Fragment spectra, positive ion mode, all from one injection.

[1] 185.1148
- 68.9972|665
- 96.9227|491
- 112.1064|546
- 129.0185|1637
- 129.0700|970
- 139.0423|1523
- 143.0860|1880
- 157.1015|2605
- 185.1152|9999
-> Formula: undetermined. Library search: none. tR 20.1 min.

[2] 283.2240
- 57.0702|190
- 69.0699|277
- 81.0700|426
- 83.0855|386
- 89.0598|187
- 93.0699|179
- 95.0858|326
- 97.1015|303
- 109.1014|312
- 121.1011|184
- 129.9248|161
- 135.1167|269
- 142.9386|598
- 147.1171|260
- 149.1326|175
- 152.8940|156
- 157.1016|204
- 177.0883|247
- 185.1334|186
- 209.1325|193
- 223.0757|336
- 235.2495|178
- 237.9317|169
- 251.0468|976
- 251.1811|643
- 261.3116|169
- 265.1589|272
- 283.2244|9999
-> Small ions: 89.0598 C4H9O2+, 83.0855 C6H11+, 81.0700 C6H9+, 69.0699 C5H9+, 57.0702 C4H9+. Often a marker: 89.0598 (polyethylene glycol unit); isomers are possible. Formula: undetermined. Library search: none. tR 20.1 min.

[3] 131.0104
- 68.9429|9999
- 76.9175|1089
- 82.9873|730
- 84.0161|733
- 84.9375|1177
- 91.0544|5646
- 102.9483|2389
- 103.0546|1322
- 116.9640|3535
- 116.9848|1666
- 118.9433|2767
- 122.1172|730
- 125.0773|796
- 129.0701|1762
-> Likely inorganic or metal-containing ion. This scan alone may not settle the call. Confidence 0.76. tR 20.1 min.

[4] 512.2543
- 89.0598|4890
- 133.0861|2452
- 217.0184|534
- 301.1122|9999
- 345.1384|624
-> Small ions: 133.0861 C6H13O3+, 89.0598 C4H9O2+. Often a marker: 133.0861 (polyethylene glycol unit), 89.0598 (polyethylene glycol unit); isomers are possible. Formula: undetermined. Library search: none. tR 20.3 min.

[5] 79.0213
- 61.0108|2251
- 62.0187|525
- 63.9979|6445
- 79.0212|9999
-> C2H6OS, seen as [M+H]+; assigned to Dimethyl sulfoxide, C[S+](C)[O-]. Confidence 0.90. tR 20.2 min.
Fragment ions: 79.0212: C2H7OS+ (precursor); 61.0108: C2H5S+ (loss of H2O)
Candidates for C2H6OS [M+H]+, with the chance of each: 90% Dimethyl sulfoxide, C[S+](C)[O-]; 10% none of these

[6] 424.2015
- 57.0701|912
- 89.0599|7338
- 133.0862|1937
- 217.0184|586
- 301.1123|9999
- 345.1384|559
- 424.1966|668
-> C20H36Cl2NO4+; most likely C20H32Cl2O4 as [M+NH4]+. No structure assigned. Some main peaks are unassigned, so the spectrum may be mixed. tR 20.3 min.

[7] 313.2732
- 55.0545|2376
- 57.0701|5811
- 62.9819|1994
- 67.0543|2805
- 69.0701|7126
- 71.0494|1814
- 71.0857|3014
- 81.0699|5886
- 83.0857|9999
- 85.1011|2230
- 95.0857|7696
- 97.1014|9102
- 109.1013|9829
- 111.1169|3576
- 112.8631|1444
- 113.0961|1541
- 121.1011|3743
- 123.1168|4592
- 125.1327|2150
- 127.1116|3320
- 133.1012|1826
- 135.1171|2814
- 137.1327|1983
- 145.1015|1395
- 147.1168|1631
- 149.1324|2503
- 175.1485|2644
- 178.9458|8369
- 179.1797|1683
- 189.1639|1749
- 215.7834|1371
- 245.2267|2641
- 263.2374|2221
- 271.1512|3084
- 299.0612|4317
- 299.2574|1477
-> C19H37O3+; most likely C19H36O3 as [M+H]+. No structure assigned. Confidence 0.76. tR 20.2 min.
Fragment ions: 299.2574: C18H35O3+ (loss of CH2); 263.2374: C18H31O+ (loss of CH6O2); 245.2267: C18H29+ (loss of CH8O3); 179.1797: C13H23+; 149.1324: C11H17+; 147.1168: C11H15+; 145.1015: C11H13+; 137.1327: C10H17+; 135.1171: C10H15+; 133.1012: C10H13+; 127.1116: C8H15O+; 125.1327: C9H17+; 123.1168: C9H15+; 121.1011: C9H13+; 113.0961: C7H13O+; 111.1169: C8H15+; 109.1013: C8H13+; 97.1014: C7H13+; 95.0857: C7H11+; 85.1011: C6H13+; 83.0857: C6H11+; 81.0699: C6H9+; 71.0857: C5H11+; 71.0494: C4H7O+; 69.0701: C5H9+; 67.0543: C5H7+; 57.0701: C4H9+; 55.0545: C4H7+

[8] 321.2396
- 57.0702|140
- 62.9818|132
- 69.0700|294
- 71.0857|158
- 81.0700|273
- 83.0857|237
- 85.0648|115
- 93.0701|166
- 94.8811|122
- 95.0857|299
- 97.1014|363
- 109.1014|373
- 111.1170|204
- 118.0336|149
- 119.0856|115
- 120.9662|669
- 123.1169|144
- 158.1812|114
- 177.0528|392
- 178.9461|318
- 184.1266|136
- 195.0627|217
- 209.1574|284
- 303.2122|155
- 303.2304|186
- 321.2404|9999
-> Tentative composition C18H34NaO3+. The call may need more than this one scan. Confidence 0.60. tR 20.1 min.
Fragment ions: 321.2404: C18H34NaO3+ (precursor); 303.2304: C18H32NaO2+ (loss of H2O); 123.1169: C9H15+; 119.0856: C9H11+; 111.1170: C8H15+; 109.1014: C8H13+; 97.1014: C7H13+; 95.0857: C7H11+; 93.0701: C7H9+; 85.0648: C5H9O+; 83.0857: C6H11+; 81.0700: C6H9+; 71.0857: C5H11+; 69.0700: C5H9+; 57.0702: C4H9+

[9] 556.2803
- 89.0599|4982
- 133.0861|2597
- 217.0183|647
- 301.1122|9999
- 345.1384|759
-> Small ions: 133.0861 C6H13O3+, 89.0599 C4H9O2+. Often a marker: 133.0861 (polyethylene glycol unit), 89.0599 (polyethylene glycol unit); isomers are possible. Formula: undetermined. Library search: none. tR 20.3 min.

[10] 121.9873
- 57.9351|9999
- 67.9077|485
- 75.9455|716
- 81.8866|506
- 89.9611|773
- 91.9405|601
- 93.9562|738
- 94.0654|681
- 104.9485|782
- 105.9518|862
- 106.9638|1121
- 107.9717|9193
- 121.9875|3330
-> Likely inorganic or metal-containing ion. Confidence 0.80. tR 20.3 min.

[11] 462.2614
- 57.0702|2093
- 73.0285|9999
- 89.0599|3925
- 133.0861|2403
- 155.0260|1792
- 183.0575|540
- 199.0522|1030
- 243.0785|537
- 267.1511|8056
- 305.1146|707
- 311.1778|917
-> Tentative composition C23H41ClNO6+. Confidence 0.58. tR 20.2 min.
Fragment ions: 311.1778: C18H28ClO2+; 305.1146: C14H22ClO5+; 267.1511: C16H24ClO+; 243.0785: C12H16ClO3+; 199.0522: C10H12ClO2+; 183.0575: C10H12ClO+; 155.0260: C8H8ClO+; 73.0285: C3H5O2+; 57.0702: C4H9+
Candidates for C23H37ClO6 [M+NH4]+, with the chance of each: 19% CC(C)(C)CC(C)(C)c1ccc(OCCOCCOCCOCCOC=O)c(Cl)c1 (in silico); 81% none of these

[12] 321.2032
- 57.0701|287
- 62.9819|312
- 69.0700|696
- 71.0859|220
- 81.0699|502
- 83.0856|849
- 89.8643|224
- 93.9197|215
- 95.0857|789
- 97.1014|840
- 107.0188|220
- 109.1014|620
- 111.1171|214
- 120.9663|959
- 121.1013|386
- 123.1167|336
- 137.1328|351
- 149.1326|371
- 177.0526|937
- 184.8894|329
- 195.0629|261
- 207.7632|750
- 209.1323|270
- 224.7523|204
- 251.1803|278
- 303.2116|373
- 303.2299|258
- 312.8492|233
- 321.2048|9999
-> Small ions: 149.1326 C11H17+, 137.1328 C10H17+, 123.1167 C9H15+, 121.1013 C9H13+, 111.1171 C8H15+, 109.1014 C8H13+, 97.1014 C7H13+, 95.0857 C7H11+, 83.0856 C6H11+, 81.0699 C6H9+, 71.0859 C5H11+, 69.0700 C5H9+, 57.0701 C4H9+. Formula: undetermined. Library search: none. tR 20.1 min.

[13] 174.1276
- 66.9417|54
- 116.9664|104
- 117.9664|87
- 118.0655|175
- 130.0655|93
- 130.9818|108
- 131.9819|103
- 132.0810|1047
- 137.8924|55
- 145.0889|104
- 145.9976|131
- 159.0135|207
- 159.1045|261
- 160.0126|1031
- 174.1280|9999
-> C12H16N+; most likely C12H15N as [M+H]+. No structure assigned. This scan alone may not settle the call. Confidence 0.70. tR 20.1 min.
Fragment ions: 174.1280: C12H16N+ (precursor); 159.1045: C11H13N+•; 132.0810: C9H10N+ (loss of C3H6); 130.0655: C9H8N+ (loss of C3H8); 118.0655: C8H8N+ (loss of C4H8)
Candidates for C12H15N [M+H]+, with the chance of each: 20% 2,2,4-Trimethyl-1,2-dihydroquinoline, CC1=CC(C)(C)Nc2ccccc21; 80% none of these

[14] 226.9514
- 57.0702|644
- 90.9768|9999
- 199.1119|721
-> Likely salt cluster ion: C3HO4F3Na3+. Confidence 0.97. tR 20.2 min.

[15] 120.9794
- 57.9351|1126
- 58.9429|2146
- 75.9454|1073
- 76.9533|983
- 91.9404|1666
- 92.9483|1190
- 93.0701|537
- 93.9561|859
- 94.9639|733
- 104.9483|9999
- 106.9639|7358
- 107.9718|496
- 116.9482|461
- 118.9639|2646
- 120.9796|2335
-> Likely inorganic or metal-containing ion. Confidence 0.80. tR 20.1 min.

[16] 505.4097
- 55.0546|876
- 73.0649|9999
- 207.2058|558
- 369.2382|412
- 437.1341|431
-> Tentative formulas, best first: C28H57O7+ (score 0.61, explains 54%). The first would be C28H56O7 as [M+H]+. Under C28H57O7+: fragment formulas: 73.0649 C4H9O+, 55.0546 C4H7+. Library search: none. tR 20.3 min.

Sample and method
Acquired on: Q Exactive HF
Material: river surface water
Extract: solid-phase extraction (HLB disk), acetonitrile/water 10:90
Method: LC-HRMS Q Exactive HF, positive mode
Setting: river, Luxembourg monitoring
Project: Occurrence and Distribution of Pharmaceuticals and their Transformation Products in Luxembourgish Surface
